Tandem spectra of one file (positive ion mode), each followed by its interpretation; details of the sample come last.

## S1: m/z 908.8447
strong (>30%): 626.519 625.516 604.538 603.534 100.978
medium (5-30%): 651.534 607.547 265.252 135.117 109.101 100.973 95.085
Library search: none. No confident formula. Small ions: 135.117 C10H15+, 109.101 C8H13+, 95.085 C7H11+. The spectrum may be mixed. Elutes at 12.9 min. Collision energy 35.

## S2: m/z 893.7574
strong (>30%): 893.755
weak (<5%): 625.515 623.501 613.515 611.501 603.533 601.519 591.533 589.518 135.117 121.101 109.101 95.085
Ion formula probably C56H102NaO6+. Elutes at 12.7 min. Collision energy 35.

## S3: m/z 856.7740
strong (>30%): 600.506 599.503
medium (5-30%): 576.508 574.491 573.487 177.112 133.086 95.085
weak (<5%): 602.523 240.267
Ion formula probably C53H103NNaO5+. This ion alone may not settle the call. (p = 0.72). Elutes at 12.6 min. Collision energy 35.

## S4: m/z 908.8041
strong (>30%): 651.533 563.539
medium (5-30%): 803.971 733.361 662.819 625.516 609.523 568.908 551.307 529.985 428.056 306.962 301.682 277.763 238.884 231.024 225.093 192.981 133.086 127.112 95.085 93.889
Ion formula probably C59H106NO5+. Elutes at 12.8 min. Collision energy 35.

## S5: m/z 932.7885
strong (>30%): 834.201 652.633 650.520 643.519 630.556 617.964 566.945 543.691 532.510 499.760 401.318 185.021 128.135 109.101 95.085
Composition C57H106NO8+; not identified further. A better scan would help confirm this. Elutes at 12.6 min. Collision energy 35.

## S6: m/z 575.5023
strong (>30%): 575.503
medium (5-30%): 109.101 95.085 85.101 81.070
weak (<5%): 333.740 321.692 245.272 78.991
Ion formula probably C37H67O4+. Elutes at 12.5 min. Collision energy 35.

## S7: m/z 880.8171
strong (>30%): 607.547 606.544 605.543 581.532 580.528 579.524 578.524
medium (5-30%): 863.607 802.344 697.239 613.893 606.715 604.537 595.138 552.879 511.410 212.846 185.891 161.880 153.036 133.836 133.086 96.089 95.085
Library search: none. No confident formula. Small ions: 133.086 C6H13O3+, 95.085 C7H11+. Elutes at 12.8 min. Collision energy 35.

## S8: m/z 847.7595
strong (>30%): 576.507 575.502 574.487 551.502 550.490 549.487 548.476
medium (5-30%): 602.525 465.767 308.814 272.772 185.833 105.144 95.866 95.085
Ion formula probably C53H100NO6+. The selected precursor is its M+1 isotope peak. Elutes at 12.5 min. Collision energy 35.

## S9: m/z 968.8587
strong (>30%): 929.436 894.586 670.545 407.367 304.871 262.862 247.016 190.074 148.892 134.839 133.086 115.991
Ion formula probably C62H114NO6+. A better scan would help confirm this. Some main peaks are unassigned, so the spectrum may be mixed. Elutes at 12.8 min. Collision energy 35.

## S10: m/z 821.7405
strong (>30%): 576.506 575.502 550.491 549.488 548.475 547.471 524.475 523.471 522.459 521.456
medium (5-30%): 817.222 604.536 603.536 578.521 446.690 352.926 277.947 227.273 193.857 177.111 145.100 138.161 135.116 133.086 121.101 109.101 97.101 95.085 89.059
Composition C51H98NO6+; not identified further. The selected precursor is its M+1 isotope peak. Elutes at 12.5 min. Collision energy 35.

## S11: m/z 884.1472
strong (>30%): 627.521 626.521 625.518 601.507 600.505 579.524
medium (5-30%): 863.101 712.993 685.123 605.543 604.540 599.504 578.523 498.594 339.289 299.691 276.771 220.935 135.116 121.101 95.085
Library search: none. No confident formula. Small ions: 135.116 C10H15+, 121.101 C9H13+, 95.085 C7H11+. Elutes at 12.9 min. Collision energy 35.

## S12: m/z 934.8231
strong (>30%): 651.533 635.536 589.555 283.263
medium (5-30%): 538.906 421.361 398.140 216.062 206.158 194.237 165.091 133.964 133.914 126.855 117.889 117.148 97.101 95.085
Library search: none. No confident formula. Small ions: 165.091 C10H13O2+, 97.101 C7H13+, 95.085 C7H11+. Elutes at 12.8 min. Collision energy 35.

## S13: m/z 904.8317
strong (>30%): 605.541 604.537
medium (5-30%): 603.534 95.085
Composition C57H110NO6+; not identified further. A better scan would help confirm this. Elutes at 12.8 min. Collision energy 35.

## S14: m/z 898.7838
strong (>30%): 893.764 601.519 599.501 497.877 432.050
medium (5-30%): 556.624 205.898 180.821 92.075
Composition C55H105NNaO6+; not identified further. This ion alone may not settle the call. The spectrum may be mixed. Elutes at 12.8 min. Collision energy 35.

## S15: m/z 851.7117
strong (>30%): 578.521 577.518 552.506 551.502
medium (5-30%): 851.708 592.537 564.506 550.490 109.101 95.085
Ion formula probably C53H96NaO6+. Elutes at 12.8 min. Collision energy 35.

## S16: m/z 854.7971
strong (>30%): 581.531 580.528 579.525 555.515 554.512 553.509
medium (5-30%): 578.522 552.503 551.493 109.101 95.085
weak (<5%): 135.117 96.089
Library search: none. No confident formula. Small ions: 109.101 C8H13+, 95.085 C7H11+. Elutes at 12.9 min. Collision energy 35.

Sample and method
Sample origin: Homo sapiens
Acquired on: Obitrap ID-X Tribrid
Study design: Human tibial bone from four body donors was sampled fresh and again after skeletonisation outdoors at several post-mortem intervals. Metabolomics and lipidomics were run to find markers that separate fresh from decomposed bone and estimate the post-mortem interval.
Sample metadata: decomposition stage: Fresh; clinical group: deceased body donor; material: tibial bone; time: 2-10 days (fresh, pre-placement); method: reversed-phase C18, positive ESI, lipidomics
Title: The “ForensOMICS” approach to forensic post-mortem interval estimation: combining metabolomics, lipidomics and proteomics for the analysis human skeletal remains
